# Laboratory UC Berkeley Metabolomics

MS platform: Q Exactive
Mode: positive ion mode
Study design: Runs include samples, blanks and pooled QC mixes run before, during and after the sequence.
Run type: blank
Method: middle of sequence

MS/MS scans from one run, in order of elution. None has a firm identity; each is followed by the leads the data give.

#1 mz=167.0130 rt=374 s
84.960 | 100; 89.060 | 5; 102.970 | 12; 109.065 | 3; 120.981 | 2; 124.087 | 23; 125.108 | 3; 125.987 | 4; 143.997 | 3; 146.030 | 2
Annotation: Reads as calcium adduct ion (CaC5H7N2O2+).

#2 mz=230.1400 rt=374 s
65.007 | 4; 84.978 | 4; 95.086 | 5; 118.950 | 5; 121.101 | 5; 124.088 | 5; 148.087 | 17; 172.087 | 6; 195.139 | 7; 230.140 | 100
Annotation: Tentative composition C12H16N5+. A better scan would help confirm this.
Peak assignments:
- 95.086: C7H11+ loss of C5H5N5
- 121.101: C9H13+ loss of C3H3N5
- 124.088: C6H10N3+ loss of C6H6N2
- 148.087: C8H10N3+ loss of C4H6N2
- 172.087: C10H10N3+ loss of C2H6N2
- 230.140: C12H16N5+ (precursor)
Structure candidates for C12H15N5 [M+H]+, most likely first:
- 8% Cc1cc(Nc2cc(C3CC3)[nH]n2)nc(C)n1
- 3% 2-(4,6,7-Trimethyl-2-quinazolinyl)guanidine, Cc1cc2nc(N=C(N)N)nc(C)c2cc1C
- 89% none of these

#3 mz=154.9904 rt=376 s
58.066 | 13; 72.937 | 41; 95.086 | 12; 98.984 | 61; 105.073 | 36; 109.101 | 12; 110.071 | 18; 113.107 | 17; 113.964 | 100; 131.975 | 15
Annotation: Likely inorganic or metal-containing ion.
